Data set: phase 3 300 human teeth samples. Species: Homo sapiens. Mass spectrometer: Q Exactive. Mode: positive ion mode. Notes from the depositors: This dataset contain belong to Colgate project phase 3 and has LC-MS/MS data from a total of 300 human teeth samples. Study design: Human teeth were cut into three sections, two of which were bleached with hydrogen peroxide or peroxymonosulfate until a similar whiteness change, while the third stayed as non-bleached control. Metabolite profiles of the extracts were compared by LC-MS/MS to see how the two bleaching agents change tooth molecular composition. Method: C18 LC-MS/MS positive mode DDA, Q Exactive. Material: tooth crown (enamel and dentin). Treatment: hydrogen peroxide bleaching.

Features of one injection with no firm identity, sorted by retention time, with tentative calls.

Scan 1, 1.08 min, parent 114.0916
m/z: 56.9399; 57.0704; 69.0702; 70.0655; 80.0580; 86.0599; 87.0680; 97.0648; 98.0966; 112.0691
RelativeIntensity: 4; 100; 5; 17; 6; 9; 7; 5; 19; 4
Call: C6H12NO+; most likely C6H11NO as [M+H]+. No structure assigned.
Annotated peaks: 97.0648: C6H9O+ loss of NH3; 86.0599: C4H8NO+ loss of C2H4; 70.0655: C4H8N+ loss of C2H4O; 69.0702: C5H9+ loss of CH3NO; 57.0704: C4H9+ loss of C2H3NO

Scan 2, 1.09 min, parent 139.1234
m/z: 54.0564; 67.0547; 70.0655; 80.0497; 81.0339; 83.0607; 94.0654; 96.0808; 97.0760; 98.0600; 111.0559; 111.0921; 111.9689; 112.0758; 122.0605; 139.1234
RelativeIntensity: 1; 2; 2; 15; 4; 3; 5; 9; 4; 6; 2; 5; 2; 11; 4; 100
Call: Tentative composition C8H15N2+.
Annotated peaks: 139.1234: C8H15N2+ (precursor); 111.0921: C6H11N2+ loss of C2H4; 97.0760: C5H9N2+ loss of C3H6; 96.0808: C6H10N+ loss of C2H5N; 94.0654: C6H8N+ loss of C2H7N; 83.0607: C4H7N2+ loss of C4H8; 80.0497: C5H6N+ loss of C3H9N; 70.0655: C4H8N+ loss of C4H7N; 67.0547: C5H7+ loss of C3H8N2

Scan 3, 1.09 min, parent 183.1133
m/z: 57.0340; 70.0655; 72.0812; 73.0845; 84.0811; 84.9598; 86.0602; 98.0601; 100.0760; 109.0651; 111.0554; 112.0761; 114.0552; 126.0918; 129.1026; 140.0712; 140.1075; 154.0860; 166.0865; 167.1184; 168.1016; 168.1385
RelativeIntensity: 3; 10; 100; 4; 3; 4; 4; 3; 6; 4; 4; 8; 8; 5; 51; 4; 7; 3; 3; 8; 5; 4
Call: Tentative composition C9H15N2O2+.
Annotated peaks: 140.1075: C8H14NO+ loss of HNCO; 129.1026: C6H13N2O+ loss of C3H2O; 126.0918: C7H12NO+ loss of C2H3NO; 114.0552: C5H8NO2+ loss of C4H7N; 112.0761: C6H10NO+ loss of C3H5NO; 100.0760: C5H10NO+ loss of C4H5NO; 72.0812: C4H10N+; 70.0655: C4H8N+

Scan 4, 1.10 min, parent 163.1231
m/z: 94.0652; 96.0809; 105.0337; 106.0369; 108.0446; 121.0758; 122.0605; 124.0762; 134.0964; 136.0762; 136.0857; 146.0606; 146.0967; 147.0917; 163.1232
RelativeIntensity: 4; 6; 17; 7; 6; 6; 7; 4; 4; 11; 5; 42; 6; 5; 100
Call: The ion is C10H15N2+. This scan alone may not settle the call.

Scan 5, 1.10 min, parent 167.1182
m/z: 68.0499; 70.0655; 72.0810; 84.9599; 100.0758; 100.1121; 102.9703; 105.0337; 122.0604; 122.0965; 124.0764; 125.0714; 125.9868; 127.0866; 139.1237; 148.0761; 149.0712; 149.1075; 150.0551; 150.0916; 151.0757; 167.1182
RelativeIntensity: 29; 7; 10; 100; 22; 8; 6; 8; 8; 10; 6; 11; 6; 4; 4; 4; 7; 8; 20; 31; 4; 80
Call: C9H15N2O+; most likely C9H14N2O as [M+H]+. No structure assigned.

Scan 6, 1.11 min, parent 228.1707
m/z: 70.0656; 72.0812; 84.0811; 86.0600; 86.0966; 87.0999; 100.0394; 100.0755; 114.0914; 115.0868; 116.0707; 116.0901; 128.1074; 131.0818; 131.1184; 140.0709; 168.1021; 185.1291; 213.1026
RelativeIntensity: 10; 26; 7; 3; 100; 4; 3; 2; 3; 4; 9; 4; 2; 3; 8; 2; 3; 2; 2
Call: The ion is C11H22N3O2+. This scan alone may not settle the call.
Annotated peaks: 131.1184: C6H15N2O+ loss of C5H7NO; 116.0707: C5H10NO2+; 115.0868: C5H11N2O+; 86.0966: C5H12N+; 84.0811: C5H10N+; 72.0812: C4H10N+; 70.0656: C4H8N+

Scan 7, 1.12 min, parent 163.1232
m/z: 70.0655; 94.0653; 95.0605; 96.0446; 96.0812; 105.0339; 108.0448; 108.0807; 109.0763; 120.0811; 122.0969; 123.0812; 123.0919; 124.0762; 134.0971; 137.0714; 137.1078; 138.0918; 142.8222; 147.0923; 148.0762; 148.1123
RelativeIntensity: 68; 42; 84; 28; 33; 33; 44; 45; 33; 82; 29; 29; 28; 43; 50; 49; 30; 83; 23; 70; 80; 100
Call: The ion is C10H15N2+.
Annotated peaks: 147.0923: C9H11N2+ loss of CH4; 137.1078: C8H13N2+ loss of C2H2; 134.0971: C9H12N+ loss of CH3N; 123.0919: C7H11N2+ loss of C3H4; 122.0969: C8H12N+ loss of C2H3N; 120.0811: C8H10N+ loss of C2H5N; 109.0763: C6H9N2+ loss of C4H6; 108.0807: C7H10N+ loss of C3H5N; 96.0812: C6H10N+ loss of C4H5N; 95.0605: C5H7N2+ loss of C5H8; 94.0653: C6H8N+ loss of C4H7N; 70.0655: C4H8N+ loss of C6H7N

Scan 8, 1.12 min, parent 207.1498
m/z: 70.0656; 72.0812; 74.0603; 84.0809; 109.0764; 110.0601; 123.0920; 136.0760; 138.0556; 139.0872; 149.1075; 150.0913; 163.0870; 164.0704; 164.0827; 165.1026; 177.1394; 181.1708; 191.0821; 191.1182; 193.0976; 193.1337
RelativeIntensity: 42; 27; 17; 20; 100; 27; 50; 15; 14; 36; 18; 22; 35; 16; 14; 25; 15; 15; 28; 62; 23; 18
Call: C12H19N2O+; most likely C12H18N2O as [M+H]+. No structure assigned. This scan alone may not settle the call.
Annotated peaks: 193.1337: C11H17N2O+ loss of CH2; 191.1182: C11H15N2O+ loss of CH4; 177.1394: C11H17N2+ loss of CH2O; 165.1026: C9H13N2O+ loss of C3H6; 163.0870: C9H11N2O+ loss of C3H8; 150.0913: C9H12NO+ loss of C3H7N; 149.1075: C9H13N2+ loss of C3H6O; 139.0872: C7H11N2O+ loss of C5H8; 136.0760: C8H10NO+ loss of C4H9N; 123.0920: C7H11N2+ loss of C5H8O; 110.0601: C6H8NO+ loss of C6H11N; 109.0764: C6H9N2+ loss of C6H10O; 84.0809: C5H10N+; 74.0603: C3H8NO+; 72.0812: C4H10N+; 70.0656: C4H8N+

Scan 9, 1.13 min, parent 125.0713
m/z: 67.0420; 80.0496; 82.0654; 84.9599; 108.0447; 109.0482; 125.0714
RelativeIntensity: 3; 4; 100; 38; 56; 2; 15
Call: C6H9N2O+; most likely C6H8N2O as [M+H]+. No structure assigned.
Annotated peaks: 125.0714: C6H9N2O+ (precursor); 108.0447: C6H6NO+ loss of NH3; 82.0654: C5H8N+ loss of HNCO; 80.0496: C5H6N+ loss of CH3NO

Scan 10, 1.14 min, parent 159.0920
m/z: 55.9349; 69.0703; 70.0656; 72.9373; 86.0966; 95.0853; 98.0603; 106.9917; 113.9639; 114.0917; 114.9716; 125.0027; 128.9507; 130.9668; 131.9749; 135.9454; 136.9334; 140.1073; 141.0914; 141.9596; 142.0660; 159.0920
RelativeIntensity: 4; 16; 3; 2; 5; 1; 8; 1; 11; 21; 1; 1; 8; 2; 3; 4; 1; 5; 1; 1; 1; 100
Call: Tentative composition C10H11N2+. This scan alone may not settle the call.

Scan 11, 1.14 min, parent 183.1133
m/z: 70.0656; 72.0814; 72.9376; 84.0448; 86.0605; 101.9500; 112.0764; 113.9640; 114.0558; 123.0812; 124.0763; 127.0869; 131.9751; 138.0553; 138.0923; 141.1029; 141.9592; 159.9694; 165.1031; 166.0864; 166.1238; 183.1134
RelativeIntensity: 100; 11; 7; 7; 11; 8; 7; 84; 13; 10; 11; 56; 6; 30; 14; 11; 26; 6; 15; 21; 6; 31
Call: The ion is C9H15N2O2+. This scan alone may not settle the call.
Annotated peaks: 183.1134: C9H15N2O2+ (precursor); 166.0864: C9H12NO2+ loss of NH3; 165.1031: C9H13N2O+ loss of H2O; 141.1029: C7H13N2O+ loss of C2H2O; 138.0923: C8H12NO+ loss of CH3NO; 138.0553: C7H8NO2+ loss of C2H7N; 127.0869: C6H11N2O+ loss of C3H4O; 124.0763: C7H10NO+ loss of C2H5NO; 123.0812: C8H11O+ loss of CH4N2O; 114.0558: C5H8NO2+ loss of C4H7N; 112.0764: C6H10NO+ loss of C3H5NO; 86.0605: C4H8NO+ loss of C5H7NO; 84.0448: C4H6NO+ loss of C5H9NO; 72.0814: C4H10N+; 70.0656: C4H8N+

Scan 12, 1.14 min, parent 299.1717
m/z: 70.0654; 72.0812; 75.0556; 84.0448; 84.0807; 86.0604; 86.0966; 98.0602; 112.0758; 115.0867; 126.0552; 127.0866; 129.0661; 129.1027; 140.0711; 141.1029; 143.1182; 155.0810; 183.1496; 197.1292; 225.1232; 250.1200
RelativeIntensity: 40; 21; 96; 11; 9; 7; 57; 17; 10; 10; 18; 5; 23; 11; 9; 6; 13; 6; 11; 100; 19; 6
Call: C13H23N4O4+; most likely C13H22N4O4 as [M+H]+. No structure assigned.
Annotated peaks: 250.1200: C12H16N3O3+ loss of CH7NO; 225.1232: C11H17N2O3+ loss of C2H6N2O; 197.1292: C10H17N2O2+; 183.1496: C10H19N2O+; 155.0810: C7H11N2O2+; 143.1182: C7H15N2O+; 141.1029: C7H13N2O+; 140.0711: C7H10NO2+; 129.1027: C6H13N2O+; 129.0661: C5H9N2O2+; 127.0866: C6H11N2O+; 126.0552: C6H8NO2+; 115.0867: C5H11N2O+; 112.0758: C6H10NO+; 98.0602: C5H8NO+; 86.0966: C5H12N+; 86.0604: C4H8NO+; 84.0807: C5H10N+; 84.0448: C4H6NO+; 75.0556: C2H7N2O+; 72.0812: C4H10N+; 70.0654: C4H8N+

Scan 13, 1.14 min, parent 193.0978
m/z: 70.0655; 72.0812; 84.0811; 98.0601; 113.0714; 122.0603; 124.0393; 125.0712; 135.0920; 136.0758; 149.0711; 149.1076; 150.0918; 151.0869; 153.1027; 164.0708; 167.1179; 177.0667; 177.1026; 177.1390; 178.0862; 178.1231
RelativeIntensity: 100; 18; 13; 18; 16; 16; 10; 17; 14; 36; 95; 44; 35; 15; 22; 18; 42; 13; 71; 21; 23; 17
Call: Tentative composition C10H13N2O2+. May be an in-source fragment.
Annotated peaks: 177.0667: C9H9N2O2+ loss of CH4; 164.0708: C9H10NO2+ loss of CH3N; 151.0869: C8H11N2O+ loss of C2H2O; 150.0918: C9H12NO+ loss of HNCO; 149.1076: C9H13N2+ loss of CO2; 149.0711: C8H9N2O+ loss of C2H4O; 136.0758: C8H10NO+ loss of C2H3NO; 135.0920: C8H11N2+ loss of C2H2O2; 125.0712: C6H9N2O+ loss of C4H4O; 124.0393: C6H6NO2+ loss of C4H7N; 122.0603: C7H8NO+ loss of C3H5NO; 113.0714: C5H9N2O+ loss of C5H4O; 98.0601: C5H8NO+ loss of C5H5NO; 84.0811: C5H10N+; 72.0812: C4H10N+; 70.0655: C4H8N+

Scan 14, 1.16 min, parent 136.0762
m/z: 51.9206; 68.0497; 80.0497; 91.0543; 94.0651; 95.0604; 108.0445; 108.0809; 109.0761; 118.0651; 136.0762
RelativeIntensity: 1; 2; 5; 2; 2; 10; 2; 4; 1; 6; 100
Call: The ion is C8H10NO+.
Annotated peaks: 136.0762: C8H10NO+ (precursor); 118.0651: C8H8N+ loss of H2O; 108.0809: C7H10N+ loss of CO; 108.0445: C6H6NO+ loss of C2H4; 94.0651: C6H8N+ loss of C2H2O; 91.0543: C7H7+ loss of CH3NO; 80.0497: C5H6N+ loss of C3H4O; 68.0497: C4H6N+ loss of C4H4O

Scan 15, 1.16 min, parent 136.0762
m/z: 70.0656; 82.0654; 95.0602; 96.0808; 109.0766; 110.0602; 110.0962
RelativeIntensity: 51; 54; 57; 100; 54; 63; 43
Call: Tentative composition C8H10NO+.
Annotated peaks: 110.0602: C6H8NO+ loss of C2H2; 82.0654: C5H8N+ loss of C3H2O; 70.0656: C4H8N+ loss of C4H2O

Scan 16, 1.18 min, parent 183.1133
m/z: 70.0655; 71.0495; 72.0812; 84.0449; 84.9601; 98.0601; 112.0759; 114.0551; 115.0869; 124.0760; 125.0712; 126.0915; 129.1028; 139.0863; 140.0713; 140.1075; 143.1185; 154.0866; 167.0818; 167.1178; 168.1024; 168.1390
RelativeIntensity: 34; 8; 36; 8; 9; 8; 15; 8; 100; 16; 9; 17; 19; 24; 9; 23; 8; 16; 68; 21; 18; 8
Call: Tentative composition C9H15N2O2+. This scan alone may not settle the call.
Annotated peaks: 167.0818: C8H11N2O2+ loss of CH4; 154.0866: C8H12NO2+ loss of CH3N; 140.1075: C8H14NO+ loss of HNCO; 140.0713: C7H10NO2+ loss of C2H5N; 139.0863: C7H11N2O+ loss of C2H4O; 129.1028: C6H13N2O+ loss of C3H2O; 126.0915: C7H12NO+ loss of C2H3NO; 125.0712: C6H9N2O+ loss of C3H6O; 124.0760: C7H10NO+ loss of C2H5NO; 115.0869: C5H11N2O+ loss of C4H4O; 114.0551: C5H8NO2+ loss of C4H7N; 112.0759: C6H10NO+ loss of C3H5NO; 98.0601: C5H8NO+ loss of C4H7NO; 84.0449: C4H6NO+ loss of C5H9NO; 72.0812: C4H10N+; 71.0495: C4H7O+; 70.0655: C4H8N+

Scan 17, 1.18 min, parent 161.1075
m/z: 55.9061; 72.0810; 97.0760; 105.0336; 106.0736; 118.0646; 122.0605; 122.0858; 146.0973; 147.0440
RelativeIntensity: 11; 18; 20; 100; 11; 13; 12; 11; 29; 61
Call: Tentative composition C10H13N2+. Much of the strong signal is not assigned to this ion.

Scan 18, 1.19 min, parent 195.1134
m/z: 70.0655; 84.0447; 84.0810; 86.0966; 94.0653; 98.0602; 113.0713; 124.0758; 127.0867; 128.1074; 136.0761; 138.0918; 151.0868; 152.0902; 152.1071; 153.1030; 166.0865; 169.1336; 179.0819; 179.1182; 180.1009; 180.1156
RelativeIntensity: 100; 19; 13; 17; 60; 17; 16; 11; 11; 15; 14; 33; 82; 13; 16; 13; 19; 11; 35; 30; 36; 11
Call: C10H15N2O2+; most likely C10H14N2O2 as [M+H]+. No structure assigned. This scan alone may not settle the call.
Candidates for C10H14N2O2 [M+H]+, with the chance of each: Laccarin, CC(O)=C1C(O)=NC2C1=NCCC2C, p=8%; O=C1C2CCCN2C(=O)C2CCCN12, p=7%; none of these, p=85%
Annotated peaks: 179.0819: C9H11N2O2+ loss of CH4; 166.0865: C9H12NO2+ loss of CH3N; 153.1030: C8H13N2O+ loss of C2H2O; 152.1071: C9H14NO+ loss of HNCO; 151.0868: C8H11N2O+ loss of C2H4O; 138.0918: C8H12NO+ loss of C2H3NO; 136.0761: C8H10NO+ loss of C2H5NO; 128.1074: C7H14NO+ loss of C3HNO; 127.0867: C6H11N2O+ loss of C4H4O; 124.0758: C7H10NO+ loss of C3H5NO; 113.0713: C5H9N2O+ loss of C5H6O; 98.0602: C5H8NO+ loss of C5H7NO; 94.0653: C6H8N+; 86.0966: C5H12N+; 84.0810: C5H10N+; 84.0447: C4H6NO+; 70.0655: C4H8N+

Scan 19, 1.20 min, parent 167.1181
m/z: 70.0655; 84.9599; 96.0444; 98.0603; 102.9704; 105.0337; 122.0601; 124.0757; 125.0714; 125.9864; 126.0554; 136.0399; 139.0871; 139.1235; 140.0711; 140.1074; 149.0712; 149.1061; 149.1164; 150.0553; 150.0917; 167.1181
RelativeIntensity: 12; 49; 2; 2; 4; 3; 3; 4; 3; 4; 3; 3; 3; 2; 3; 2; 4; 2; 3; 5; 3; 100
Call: Tentative composition C9H15N2O+.

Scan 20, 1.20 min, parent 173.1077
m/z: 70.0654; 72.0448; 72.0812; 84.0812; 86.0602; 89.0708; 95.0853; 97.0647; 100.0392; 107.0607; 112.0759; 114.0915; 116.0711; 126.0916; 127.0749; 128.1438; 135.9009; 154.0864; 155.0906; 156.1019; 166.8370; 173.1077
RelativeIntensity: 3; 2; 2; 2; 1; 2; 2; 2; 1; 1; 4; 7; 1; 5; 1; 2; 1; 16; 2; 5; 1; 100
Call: Fragments with one fitting formula: 107.0607 C6H7N2+, 95.0853 C7H11+. Formula: undetermined. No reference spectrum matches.

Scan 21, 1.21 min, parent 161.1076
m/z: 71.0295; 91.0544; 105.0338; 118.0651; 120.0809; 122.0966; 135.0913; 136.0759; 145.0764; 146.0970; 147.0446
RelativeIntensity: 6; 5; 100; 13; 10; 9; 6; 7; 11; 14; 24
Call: Tentative composition C10H13N2+. Much of the strong signal is not assigned to this ion.

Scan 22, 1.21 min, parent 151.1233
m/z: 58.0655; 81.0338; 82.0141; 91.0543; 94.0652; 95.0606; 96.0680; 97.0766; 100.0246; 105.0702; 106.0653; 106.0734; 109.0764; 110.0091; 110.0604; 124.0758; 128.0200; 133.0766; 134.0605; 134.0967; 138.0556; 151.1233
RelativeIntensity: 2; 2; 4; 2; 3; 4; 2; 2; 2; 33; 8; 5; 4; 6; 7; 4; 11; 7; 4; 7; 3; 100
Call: Tentative composition C9H15N2+.
Annotated peaks: 151.1233: C9H15N2+ (precursor); 134.0967: C9H12N+ loss of NH3; 109.0764: C6H9N2+ loss of C3H6; 106.0653: C7H8N+ loss of C2H7N; 105.0702: C8H9+ loss of CH6N2; 97.0766: C5H9N2+ loss of C4H6; 95.0606: C5H7N2+ loss of C4H8; 94.0652: C6H8N+ loss of C3H7N; 91.0543: C7H7+ loss of C2H8N2; 58.0655: C3H8N+ loss of C6H7N
